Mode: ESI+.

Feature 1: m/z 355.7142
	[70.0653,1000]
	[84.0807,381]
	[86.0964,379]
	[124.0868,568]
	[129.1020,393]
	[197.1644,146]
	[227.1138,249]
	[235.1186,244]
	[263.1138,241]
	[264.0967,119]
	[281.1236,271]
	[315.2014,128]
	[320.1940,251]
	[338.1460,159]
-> Fragments with one fitting formula: 129.1020 C6H13N2O+, 124.0868 C6H10N3+, 70.0653 C4H8N+. Eluted at 71 s.

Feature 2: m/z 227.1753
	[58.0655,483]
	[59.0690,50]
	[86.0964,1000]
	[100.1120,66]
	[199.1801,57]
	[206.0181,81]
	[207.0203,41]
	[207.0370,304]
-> Tentatively Crotetamide, CC=CC(=O)N(CC)C(CC)C(=O)N(C)C or a related isomer (C12H22N2O2, [M+H]+). Likely class: Carboxylic acids and derivatives. Estimated probability 0.56. Eluted at 72 s.
Structure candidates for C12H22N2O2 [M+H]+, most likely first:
  Crotetamide, CC=CC(=O)N(CC)C(CC)C(=O)N(C)C (42%)
  not listed (58%)

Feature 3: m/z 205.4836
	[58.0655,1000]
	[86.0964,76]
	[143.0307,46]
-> No annotation. Eluted at 74 s.

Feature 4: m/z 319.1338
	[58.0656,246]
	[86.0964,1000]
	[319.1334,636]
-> Fragments with one fitting formula: 86.0964 C5H12N+, 58.0656 C3H8N+. Eluted at 75 s.

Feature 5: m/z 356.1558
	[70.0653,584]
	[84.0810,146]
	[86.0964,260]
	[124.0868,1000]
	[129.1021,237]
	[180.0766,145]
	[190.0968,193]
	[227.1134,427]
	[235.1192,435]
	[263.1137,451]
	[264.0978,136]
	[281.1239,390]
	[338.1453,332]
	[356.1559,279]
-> Neutral losses: H2O to 338.1453, C2H5NO2 to 281.1239, C5H7NO3 to 227.1134. Likely formula C14H21N5O6 ([M+H]+, ion C14H22N5O6+). Estimated probability 0.89. Eluted at 76 s.
Structure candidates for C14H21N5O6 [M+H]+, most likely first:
  Cn1cnc(CC(NC(=O)C(N)CCC(=O)O)C(=O)NCC(=O)O)c1 (in silico) (19%)
  not listed (81%)

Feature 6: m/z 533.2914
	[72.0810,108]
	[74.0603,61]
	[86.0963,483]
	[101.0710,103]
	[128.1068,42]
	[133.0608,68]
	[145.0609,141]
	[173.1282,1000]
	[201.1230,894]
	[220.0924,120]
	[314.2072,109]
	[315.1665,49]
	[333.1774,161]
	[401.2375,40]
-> Fragments with one fitting formula: 173.1282 C8H17N2O2+, 145.0609 C5H9N2O3+, 86.0963 C5H12N+. Eluted at 79 s.

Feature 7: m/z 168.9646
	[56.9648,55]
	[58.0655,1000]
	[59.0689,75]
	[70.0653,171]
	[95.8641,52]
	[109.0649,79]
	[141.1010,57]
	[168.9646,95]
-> Unassigned. Eluted at 82 s.

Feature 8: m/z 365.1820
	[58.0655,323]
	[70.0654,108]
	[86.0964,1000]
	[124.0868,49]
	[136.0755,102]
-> Fragments with one fitting formula: 86.0964 C5H12N+, 70.0654 C4H8N+, 58.0655 C3H8N+. Ranked ion formulas (unconfirmed): C17H25N4O5+ 0.40. Eluted at 87 s.

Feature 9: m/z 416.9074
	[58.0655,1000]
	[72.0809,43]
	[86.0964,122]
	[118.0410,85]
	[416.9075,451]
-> Fragments with one fitting formula: 86.0964 C5H12N+, 58.0655 C3H8N+. Eluted at 89 s.

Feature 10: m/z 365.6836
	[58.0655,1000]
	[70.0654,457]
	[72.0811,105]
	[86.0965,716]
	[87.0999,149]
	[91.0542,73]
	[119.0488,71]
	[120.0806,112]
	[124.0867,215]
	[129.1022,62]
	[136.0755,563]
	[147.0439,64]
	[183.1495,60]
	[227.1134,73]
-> Fragments with one fitting formula: 136.0755 C8H10NO+, 86.0965 C5H12N+, 58.0655 C3H8N+. Eluted at 93 s.

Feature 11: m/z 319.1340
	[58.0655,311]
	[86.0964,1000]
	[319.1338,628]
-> Fragments with one fitting formula: 86.0964 C5H12N+, 58.0655 C3H8N+. Eluted at 98 s.

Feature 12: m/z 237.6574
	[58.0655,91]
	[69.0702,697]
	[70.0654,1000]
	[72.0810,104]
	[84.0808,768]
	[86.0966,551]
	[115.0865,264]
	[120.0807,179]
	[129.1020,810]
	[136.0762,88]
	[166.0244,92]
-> Unknown. Eluted at 98 s.

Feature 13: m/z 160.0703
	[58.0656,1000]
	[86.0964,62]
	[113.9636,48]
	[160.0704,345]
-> Fragments with one fitting formula: 58.0656 C3H8N+. Eluted at 103 s.

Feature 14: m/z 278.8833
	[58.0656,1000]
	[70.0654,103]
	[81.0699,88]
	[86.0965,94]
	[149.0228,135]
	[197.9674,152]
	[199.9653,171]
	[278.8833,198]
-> Fragments with one fitting formula: 70.0654 C4H8N+, 58.0656 C3H8N+. Eluted at 105 s.

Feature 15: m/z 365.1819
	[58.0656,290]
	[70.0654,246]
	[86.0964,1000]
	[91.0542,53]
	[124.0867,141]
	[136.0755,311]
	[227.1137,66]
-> Fragments with one fitting formula: 136.0755 C8H10NO+, 86.0964 C5H12N+, 58.0656 C3H8N+. Ranked ion formulas (unconfirmed): C17H25N4O5+ 0.18. Eluted at 109 s.

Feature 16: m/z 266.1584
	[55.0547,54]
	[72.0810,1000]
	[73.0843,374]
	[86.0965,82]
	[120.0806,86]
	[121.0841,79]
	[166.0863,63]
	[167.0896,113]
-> Ion formula probably C14H21N2O3+. The selected precursor is its M+1 isotope peak. Estimated probability 0.54. Eluted at 118 s.

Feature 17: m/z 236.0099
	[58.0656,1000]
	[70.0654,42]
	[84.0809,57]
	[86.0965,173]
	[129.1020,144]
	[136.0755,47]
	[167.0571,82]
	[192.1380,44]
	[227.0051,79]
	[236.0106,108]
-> Unknown. Eluted at 120 s.

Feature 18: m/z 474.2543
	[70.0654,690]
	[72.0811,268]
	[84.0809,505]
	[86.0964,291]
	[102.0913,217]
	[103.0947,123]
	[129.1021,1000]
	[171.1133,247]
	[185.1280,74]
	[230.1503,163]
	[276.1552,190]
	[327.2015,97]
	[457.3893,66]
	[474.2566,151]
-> Fragments with one fitting formula: 129.1021 C6H13N2O+, 84.0809 C5H10N+, 70.0654 C4H8N+. Eluted at 122 s.

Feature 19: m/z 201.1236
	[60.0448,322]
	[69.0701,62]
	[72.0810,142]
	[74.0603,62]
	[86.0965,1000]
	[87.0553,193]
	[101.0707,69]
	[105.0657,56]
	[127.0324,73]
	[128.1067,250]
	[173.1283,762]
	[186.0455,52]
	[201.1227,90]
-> Neutral losses: CO to 173.1283, C5H7NO3 to 72.0810. Fragments: 173.1283 C8H17N2O2+, 86.0965 C5H12N+. Likely formula C9H16N2O3 ([M+H]+, ion C9H17N2O3+). Likely class: Carboxylic acids and derivatives. Estimated probability 0.87. Eluted at 123 s.
Structure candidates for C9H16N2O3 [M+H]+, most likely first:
  Cyclo-(Ile-Ser), CCC(C)C1NC(=O)C(CO)NC1=O (23%)
  CC(C)CC1N=C(O)C(CO)N=C1O (19%)
  not listed (58%)

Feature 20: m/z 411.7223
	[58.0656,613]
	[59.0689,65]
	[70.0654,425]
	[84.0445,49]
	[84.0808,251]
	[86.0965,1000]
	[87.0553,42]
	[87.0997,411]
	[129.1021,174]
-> Fragments with one fitting formula: 86.0965 C5H12N+, 70.0654 C4H8N+, 58.0656 C3H8N+. Eluted at 125 s.

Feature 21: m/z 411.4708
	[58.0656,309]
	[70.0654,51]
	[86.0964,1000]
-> Fragments with one fitting formula: 86.0964 C5H12N+, 70.0654 C4H8N+, 58.0656 C3H8N+. Eluted at 126 s.

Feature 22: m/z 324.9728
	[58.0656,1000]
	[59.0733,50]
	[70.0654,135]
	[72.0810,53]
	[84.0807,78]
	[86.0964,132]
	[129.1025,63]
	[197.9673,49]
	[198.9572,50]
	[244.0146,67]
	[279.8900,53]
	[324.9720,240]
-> Fragments with one fitting formula: 86.0964 C5H12N+, 70.0654 C4H8N+, 58.0656 C3H8N+. Ranked ion formulas (unconfirmed): C13H11BrClN2O+ 0.18. Eluted at 131 s.

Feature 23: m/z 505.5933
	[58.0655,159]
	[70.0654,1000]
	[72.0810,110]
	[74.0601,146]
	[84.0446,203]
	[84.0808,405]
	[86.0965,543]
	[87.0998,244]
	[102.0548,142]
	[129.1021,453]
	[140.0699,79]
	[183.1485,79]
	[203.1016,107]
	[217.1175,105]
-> Fragments with one fitting formula: 129.1021 C6H13N2O+, 86.0965 C5H12N+, 70.0654 C4H8N+. Eluted at 132 s.

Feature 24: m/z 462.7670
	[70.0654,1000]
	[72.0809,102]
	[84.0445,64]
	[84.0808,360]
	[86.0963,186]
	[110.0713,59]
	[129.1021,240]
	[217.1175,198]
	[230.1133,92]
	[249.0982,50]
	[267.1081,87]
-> Fragments with one fitting formula: 129.1021 C6H13N2O+, 84.0808 C5H10N+, 70.0654 C4H8N+. Eluted at 134 s.

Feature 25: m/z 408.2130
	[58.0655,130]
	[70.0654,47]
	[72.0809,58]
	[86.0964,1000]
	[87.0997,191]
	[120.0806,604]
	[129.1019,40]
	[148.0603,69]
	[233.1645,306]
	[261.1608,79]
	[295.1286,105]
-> Likely formula C20H29N3O6 ([M+H]+, ion C20H30N3O6+). Likely class: Polypeptides. Estimated probability 0.98. Eluted at 134 s.
Structure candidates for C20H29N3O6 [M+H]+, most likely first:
  Leu-Phe-Glu, CC(C)CC(N)C(=O)NC(Cc1ccccc1)C(=O)NC(CCC(=O)O)C(=O)O (28%)
  Ile-Phe-Glu, CCC(C)C(N)C(=O)NC(Cc1ccccc1)C(=O)NC(CCC(=O)O)C(=O)O (17%)
  not listed (55%)

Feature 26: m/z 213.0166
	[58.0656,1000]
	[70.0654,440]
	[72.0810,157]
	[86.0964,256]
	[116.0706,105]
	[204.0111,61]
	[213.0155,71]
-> Fragments with one fitting formula: 58.0656 C3H8N+. Eluted at 137 s.

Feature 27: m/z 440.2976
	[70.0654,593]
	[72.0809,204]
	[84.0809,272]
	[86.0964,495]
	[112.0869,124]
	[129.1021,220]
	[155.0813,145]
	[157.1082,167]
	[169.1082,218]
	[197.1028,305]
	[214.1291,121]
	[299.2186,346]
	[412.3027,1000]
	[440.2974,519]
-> Neutral losses: CO to 412.3027. Fragments with one fitting formula: 86.0964 C5H12N+, 84.0809 C5H10N+, 70.0654 C4H8N+. Eluted at 140 s.

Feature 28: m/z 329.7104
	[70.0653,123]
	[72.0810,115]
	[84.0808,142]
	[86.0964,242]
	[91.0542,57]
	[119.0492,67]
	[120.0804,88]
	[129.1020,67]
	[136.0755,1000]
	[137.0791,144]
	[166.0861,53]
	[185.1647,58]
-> Fragments with one fitting formula: 86.0964 C5H12N+, 84.0808 C5H10N+, 70.0653 C4H8N+. Eluted at 145 s.

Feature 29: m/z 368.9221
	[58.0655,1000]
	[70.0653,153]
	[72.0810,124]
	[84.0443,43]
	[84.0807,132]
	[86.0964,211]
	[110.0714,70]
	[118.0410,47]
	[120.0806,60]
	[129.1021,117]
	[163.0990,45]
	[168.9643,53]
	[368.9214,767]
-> Fragments with one fitting formula: 86.0964 C5H12N+, 70.0653 C4H8N+, 58.0655 C3H8N+. Eluted at 148 s.

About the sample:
Source given for the study: environmental samples
Instrument: Q Exactive
Sample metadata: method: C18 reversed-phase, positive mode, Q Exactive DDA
Data set: Earth Microbiome Project - EMP500 - Metabolomics v2 - Q-Exactive
